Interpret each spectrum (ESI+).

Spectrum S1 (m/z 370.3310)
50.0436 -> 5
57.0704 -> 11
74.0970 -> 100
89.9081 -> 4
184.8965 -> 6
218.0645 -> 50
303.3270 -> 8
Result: The ion is C22H44NO3+. A better scan would help confirm this. It comes off at 337 s.
Annotated peaks: 74.0970 C4H12N+ | 57.0704 C4H9+

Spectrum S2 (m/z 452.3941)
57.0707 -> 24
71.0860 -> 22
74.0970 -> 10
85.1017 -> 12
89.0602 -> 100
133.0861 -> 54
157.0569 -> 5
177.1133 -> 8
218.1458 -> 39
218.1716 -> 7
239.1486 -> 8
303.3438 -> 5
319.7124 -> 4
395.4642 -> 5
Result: Tentatively CCCCCCCCCCCCCCOCCOCCOCCOCCOCCO or a related isomer (C24H50O6, [M+NH4]+). Class: Organooxygen compounds. It comes off at 356 s.
Annotated peaks: 239.1486 C10H23O6+ | 85.1017 C6H13+ | 71.0860 C5H11+ | 57.0707 C4H9+
Structure candidates for C24H50O6 [M+NH4]+, most likely first: CCCCCCCCCCCCCCOCCOCCOCCOCCOCCO, p=0.51 | something else, p=0.49

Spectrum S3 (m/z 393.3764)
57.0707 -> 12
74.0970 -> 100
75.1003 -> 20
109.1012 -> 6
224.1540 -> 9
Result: Best ion formula, uncertain: C22H50NO4+. The selected precursor is its M+1 isotope peak. It comes off at 357 s.

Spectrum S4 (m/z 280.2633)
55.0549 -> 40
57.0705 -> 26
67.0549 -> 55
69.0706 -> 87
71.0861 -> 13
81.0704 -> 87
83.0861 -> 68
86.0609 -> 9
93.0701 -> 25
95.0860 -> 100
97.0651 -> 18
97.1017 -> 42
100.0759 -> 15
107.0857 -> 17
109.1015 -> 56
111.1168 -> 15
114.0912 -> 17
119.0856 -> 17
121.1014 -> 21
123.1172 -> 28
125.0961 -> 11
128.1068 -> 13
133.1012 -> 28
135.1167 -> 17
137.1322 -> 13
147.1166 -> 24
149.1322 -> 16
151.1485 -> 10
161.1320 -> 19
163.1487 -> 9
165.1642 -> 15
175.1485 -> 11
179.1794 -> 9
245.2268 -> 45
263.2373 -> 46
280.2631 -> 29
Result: A weak lead: FA 18:2 amide, C18H33NO, [M+H]+. It comes off at 361 s.
Annotated peaks: 280.2631 precursor | 263.2373 C18H31O+ loss of NH3 | 245.2268 C18H29+ loss of H2O + NH3 | 179.1794 C13H23+ | 165.1642 C12H21+ | 163.1487 C12H19+ | 151.1485 C11H19+ | 149.1322 C11H17+ | 147.1166 C11H15+ | 137.1322 C10H17+ | 135.1167 C10H15+ | 133.1012 C10H13+ | 128.1068 C7H14NO+ | 125.0961 C8H13O+ | 123.1172 C9H15+ | 121.1014 C9H13+ | 119.0856 C9H11+ | 114.0912 C6H12NO+ | 111.1168 C8H15+ | 109.1015 C8H13+ | 107.0857 C8H11+ | 100.0759 C5H10NO+ | 97.1017 C7H13+ | 97.0651 C6H9O+ | 95.0860 C7H11+ | 93.0701 C7H9+ | 86.0609 C4H8NO+ | 83.0861 C6H11+ | 81.0704 C6H9+ | 71.0861 C5H11+ | 69.0706 C5H9+ | 67.0549 C5H7+ | 57.0705 C4H9+ | 55.0549 C4H7+

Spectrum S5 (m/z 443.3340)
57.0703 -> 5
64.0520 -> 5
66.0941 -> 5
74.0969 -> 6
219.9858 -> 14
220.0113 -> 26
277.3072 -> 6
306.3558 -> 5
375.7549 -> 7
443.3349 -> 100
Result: Best ion formula, uncertain: C23H48NaO6+. This ion alone may not settle the call. It comes off at 365 s.

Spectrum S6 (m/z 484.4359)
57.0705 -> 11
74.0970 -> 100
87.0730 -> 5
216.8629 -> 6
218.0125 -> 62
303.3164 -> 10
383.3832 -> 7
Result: Best ion formula, uncertain: C29H58NO4+. It comes off at 367 s.
Annotated peaks: 74.0970 C4H12N+ | 57.0705 C4H9+

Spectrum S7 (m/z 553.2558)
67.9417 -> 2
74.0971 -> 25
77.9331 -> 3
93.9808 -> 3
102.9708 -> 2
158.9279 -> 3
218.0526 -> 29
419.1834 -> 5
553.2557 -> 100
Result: Best ion formula, uncertain: C33H38NaO6+. This ion alone may not settle the call. It comes off at 370 s.

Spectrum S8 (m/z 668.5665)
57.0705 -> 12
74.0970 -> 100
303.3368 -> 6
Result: Low-mass fragments fit 74.0970 C4H12N+, 57.0705 C4H9+. It comes off at 381 s.

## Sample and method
The study covers: Botrytis cinerea, Bacillus subtilis
Mass spectrometer: Q Exactive HF
This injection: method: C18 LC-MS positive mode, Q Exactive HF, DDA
Title: Botrytis-Bacillus - Interaction
